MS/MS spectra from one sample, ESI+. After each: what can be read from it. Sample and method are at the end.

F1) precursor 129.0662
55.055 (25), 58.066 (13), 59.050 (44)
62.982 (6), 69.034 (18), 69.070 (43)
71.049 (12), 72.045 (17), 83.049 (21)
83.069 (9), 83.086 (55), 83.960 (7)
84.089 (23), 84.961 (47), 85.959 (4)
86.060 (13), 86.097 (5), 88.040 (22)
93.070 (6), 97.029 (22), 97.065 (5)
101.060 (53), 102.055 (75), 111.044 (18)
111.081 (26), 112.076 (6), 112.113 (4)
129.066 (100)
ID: Ion C5H9N2O2+, likely [M+H]+ of C5H8N2O2; structure open. Observed at 8.3 min.

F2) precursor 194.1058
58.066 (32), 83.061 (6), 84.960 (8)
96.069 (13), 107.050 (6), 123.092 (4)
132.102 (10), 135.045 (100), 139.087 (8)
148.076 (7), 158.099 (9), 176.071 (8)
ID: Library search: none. No formula scored well. Low-mass fragments fit 148.076 C9H10NO+, 139.087 C7H11N2O+, 83.061 C4H7N2+, 58.066 C3H8N+. Observed at 8.2 min.

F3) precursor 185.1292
57.034 (13) <C3H5O+>, 69.070 (17) <C5H9+>, 71.049 (10) <C4H7O+>
79.054 (12) <C6H7+>, 81.070 (13) <C6H9+>, 83.086 (14) <C6H11+>
88.022 (14), 93.070 (17) <C7H9+ (loss of C2H8N2O2)>, 95.086 (13) <C7H11+ (loss of C2H6N2O2)>
97.065 (17) <C6H9O+ (loss of C3H8N2O)>, 97.102 (11) <C7H13+ (loss of C2H4N2O2)>, 102.092 (13) <C5H12NO+ (loss of C4H5NO)>
103.095 (12), 107.086 (26) <C8H11+ (loss of CH6N2O2)>, 108.961 (18)
111.044 (100) <C6H7O2+ (loss of C3H10N2)>, 121.065 (18) <C8H9O+ (loss of CH8N2O)>, 121.101 (33)
123.044 (32), 125.060 (16) <C7H9O2+ (loss of C2H8N2)>, 125.096 (13) <C8H13O+ (loss of CH4N2O)>
137.060 (37), 139.112 (17), 149.043 (12)
149.060 (38), 167.054 (36), 167.107 (13)
185.130 (23) <C9H17N2O2+ (precursor)>
ID: Best ion formula, uncertain: C9H17N2O2+. Estimated probability 0.89. Observed at 8.3 min.

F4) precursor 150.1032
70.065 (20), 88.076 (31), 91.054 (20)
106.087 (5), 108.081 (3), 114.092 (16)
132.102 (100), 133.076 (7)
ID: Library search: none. No formula scored well. Low-mass fragments fit 133.076 C8H9N2+, 91.054 C7H7+, 70.065 C4H8N+. Observed at 8.3 min.

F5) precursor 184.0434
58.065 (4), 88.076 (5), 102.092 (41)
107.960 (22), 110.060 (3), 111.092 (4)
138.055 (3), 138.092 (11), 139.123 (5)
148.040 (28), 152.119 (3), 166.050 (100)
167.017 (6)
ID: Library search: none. No formula scored well. Observed at 8.3 min.

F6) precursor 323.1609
51.041 (24), 66.055 (28), 83.061 (61) <C4H7N2+>
88.040 (100) <C3H6NO2+>, 89.043 (35), 89.060 (43) <C4H9O2+>
96.069 (72), 122.963 (27), 176.144 (31) <C12H18N+>
206.878 (35), 218.888 (30)
ID: Best ion formula, uncertain: C16H23N2O5+. Estimated probability 0.66. Observed at 8.4 min.
Structure candidates for C16H22N2O5 [M+H]+, most likely first: Etifenin, CCc1cccc(CC)c1NC(=O)CN(CC(=O)O)CC(=O)O 15%; something else 85%

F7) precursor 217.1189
55.055 (1) <C4H7+>, 72.045 (4) <C3H6NO+>, 73.029 (13) <C3H5O2+>
83.049 (2) <C5H7O+>, 83.086 (1), 86.035 (7)
88.039 (1), 89.060 (7) <C4H9O2+>, 90.977 (1)
97.102 (1), 101.060 (3) <C5H9O2+>, 103.062 (5)
111.044 (11) <C6H7O2+>, 113.071 (3) <C5H9N2O+>, 115.062 (2)
116.071 (1), 125.097 (1), 126.955 (1)
129.055 (3) <C6H9O3+ (loss of C3H8N2O)>, 129.066 (24) <C5H9N2O2+ (loss of C4H8O2)>, 130.033 (1)
155.071 (18) <C8H11O3+ (loss of CH6N2O)>, 160.098 (1) <C7H14NO3+ (loss of C2H3NO)>, 173.081 (12) <C8H13O4+ (loss of CH4N2)>
217.119 (100) <C9H17N2O4+ (precursor)>
ID: Best ion formula, uncertain: C9H17N2O4+. Estimated probability 0.84. Observed at 8.4 min.

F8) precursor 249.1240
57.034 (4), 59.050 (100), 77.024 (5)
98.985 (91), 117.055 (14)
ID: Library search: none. No formula scored well. Low-mass fragments fit 117.055 C5H9O3+, 59.050 C3H7O+. Observed at 8.3 min.

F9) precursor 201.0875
55.055 (6) <C4H7+>, 57.034 (14) <C3H5O+>, 67.054 (6) <C5H7+>
70.029 (7) <C3H4NO+>, 71.049 (6) <C4H7O+>, 73.029 (46) <C3H5O2+>
81.070 (15) <C6H9+>, 85.040 (8) <C3H5N2O+>, 87.044 (11) <C4H7O2+>
95.050 (5) <C6H7O+>, 95.086 (24) <C7H11+>, 101.060 (36) <C5H9O2+>
103.039 (6) <C4H7O3+ (loss of C4H6N2O)>, 107.086 (6), 109.065 (6) <C7H9O+ (loss of CH4N2O3)>
109.102 (13), 113.035 (11) <C4H5N2O2+ (loss of C4H8O2)>, 113.060 (8) <C6H9O2+ (loss of C2H4N2O2)>
114.055 (100) <C5H8NO2+ (loss of C3H5NO2)>, 114.092 (35) <C6H12NO+ (loss of C2HNO3)>, 119.085 (8)
123.081 (19), 128.034 (5) <C5H6NO3+ (loss of C3H7NO)>, 137.097 (14)
141.055 (16) <C7H9O3+ (loss of CH4N2O)>, 155.107 (6), 169.050 (5)
183.102 (8)
ID: Best ion formula, uncertain: C8H13N2O4+. Estimated probability 0.84. Observed at 8.2 min.

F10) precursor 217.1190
72.045 (3) <C3H6NO+>, 73.029 (13) <C3H5O2+>, 86.035 (1)
88.039 (1) <C3H6NO2+>, 89.060 (5) <C4H9O2+>, 103.062 (1)
111.044 (2) <C6H7O2+>, 113.071 (3) <C5H9N2O+>, 129.066 (24) <C5H9N2O2+ (loss of C4H8O2)>
155.071 (4) <C8H11O3+ (loss of CH6N2O)>, 158.060 (1), 160.097 (1) <C7H14NO3+ (loss of C2H3NO)>
173.081 (3) <C8H13O4+ (loss of CH4N2)>, 217.119 (100) <C9H17N2O4+ (precursor)>
ID: Best ion formula, uncertain: C9H17N2O4+. Estimated probability 0.84. Observed at 8.3 min.

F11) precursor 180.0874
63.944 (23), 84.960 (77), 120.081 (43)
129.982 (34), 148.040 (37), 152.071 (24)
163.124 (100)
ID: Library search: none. No formula scored well. Observed at 8.4 min.

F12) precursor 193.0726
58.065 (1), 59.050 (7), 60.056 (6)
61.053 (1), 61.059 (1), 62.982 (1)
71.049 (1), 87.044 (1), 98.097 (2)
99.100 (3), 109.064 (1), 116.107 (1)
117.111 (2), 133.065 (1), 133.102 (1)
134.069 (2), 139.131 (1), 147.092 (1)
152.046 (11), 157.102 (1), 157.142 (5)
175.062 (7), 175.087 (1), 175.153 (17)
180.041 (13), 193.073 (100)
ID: Best ion formula, uncertain: C8H9N4O2+. Observed at 8.4 min.

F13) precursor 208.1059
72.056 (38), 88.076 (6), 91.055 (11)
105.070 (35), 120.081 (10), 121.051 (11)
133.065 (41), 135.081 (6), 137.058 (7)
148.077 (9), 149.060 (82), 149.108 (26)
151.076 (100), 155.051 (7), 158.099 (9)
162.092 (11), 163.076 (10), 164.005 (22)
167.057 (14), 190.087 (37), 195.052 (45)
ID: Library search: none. No formula scored well. Low-mass fragments fit 88.076 C4H10NO+, 72.056 C2H6N3+. Observed at 8.4 min.

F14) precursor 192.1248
58.066 (12) <C3H8N+>, 60.056 (100), 105.070 (12)
133.065 (65), 150.103 (7) <C8H12N3+ (loss of CH2N2)>, 175.099 (3)
192.124 (39) <C9H14N5+ (precursor)>
ID: [M+H]+ of C9H13N5; best candidate, uncertain: 1-(o-Tolyl)biguanide, Cc1ccccc1N=C(N)N=C(N)N. Likely class: Benzene and substituted derivatives. This scan alone may not settle the call. Estimated probability 0.55. Observed at 8.2 min.
Structure candidates for C9H13N5 [M+H]+, most likely first: 1-(o-Tolyl)biguanide, Cc1ccccc1N=C(N)N=C(N)N 55%; 1-(diaminomethylidene)-2-(4-methylphenyl)guanidine, Cc1ccc(N=C(N)N=C(N)N)cc1 9%; something else 36%

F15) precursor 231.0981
86.060 (100) <C4H8NO+>, 95.016 (6), 127.050 (3)
130.069 (16), 148.079 (4), 204.106 (37)
ID: Composition C9H15N2O5+; not identified further. This scan alone may not settle the call. Estimated probability 0.95. Observed at 8.3 min.

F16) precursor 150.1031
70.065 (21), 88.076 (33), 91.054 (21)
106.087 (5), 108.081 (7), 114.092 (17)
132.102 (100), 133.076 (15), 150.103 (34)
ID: Ion C8H12N3+, likely [M+H]+ of C8H11N3; structure open. Observed at 8.4 min.

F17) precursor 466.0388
71.025 (3), 108.045 (76) <C6H6NO+>, 120.045 (5) <C7H6NO+>
156.012 (16) <C6H6NO2S+>, 170.048 (100), 171.056 (71) <C10H7N2O+>
187.050 (12) <C10H7N2O2+>, 190.050 (11) <C10H8NO3+>, 196.988 (4) <C3H5N2O6S+>
233.096 (7), 251.012 (37) <C10H7N2O4S+>, 260.082 (9) <C16H10N3O+>
261.089 (31), 266.024 (8) <C10H8N3O4S+>, 277.086 (6)
342.056 (5) <C16H12N3O4S+>, 343.062 (14), 357.046 (6)
374.045 (10) <C16H12N3O6S+ (loss of C2H4O2S)>, 400.464 (5), 404.039 (5) <C17H14N3O5S2+ (loss of CH2O3)>
447.747 (5), 462.390 (5)
ID: [M+H]+ of C18H15N3O8S2; a weak lead is CC(=O)Nc1ccc(N=Nc2c(S(=O)(=O)O)cc3cc(S(=O)(=O)O)ccc3c2O)cc1 or something close to it. Likely class: Naphthalenes. Estimated probability 0.50. Observed at 8.3 min.

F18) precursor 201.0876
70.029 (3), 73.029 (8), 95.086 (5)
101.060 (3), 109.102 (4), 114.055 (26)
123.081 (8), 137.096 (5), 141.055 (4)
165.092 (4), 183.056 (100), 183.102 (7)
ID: Composition C8H13N2O4+; not identified further. This scan alone may not settle the call. Much of the strong signal is not assigned to this ion. Observed at 8.4 min.

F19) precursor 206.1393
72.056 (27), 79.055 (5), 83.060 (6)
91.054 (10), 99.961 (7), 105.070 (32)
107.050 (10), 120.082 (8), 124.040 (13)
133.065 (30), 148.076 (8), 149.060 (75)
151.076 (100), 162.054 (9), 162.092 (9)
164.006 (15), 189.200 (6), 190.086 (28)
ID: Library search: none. No formula scored well. Low-mass fragments fit 83.060 C4H7N2+, 72.056 C2H6N3+. Observed at 8.3 min.

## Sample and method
Mass spectrometer: Q Exactive
Preparation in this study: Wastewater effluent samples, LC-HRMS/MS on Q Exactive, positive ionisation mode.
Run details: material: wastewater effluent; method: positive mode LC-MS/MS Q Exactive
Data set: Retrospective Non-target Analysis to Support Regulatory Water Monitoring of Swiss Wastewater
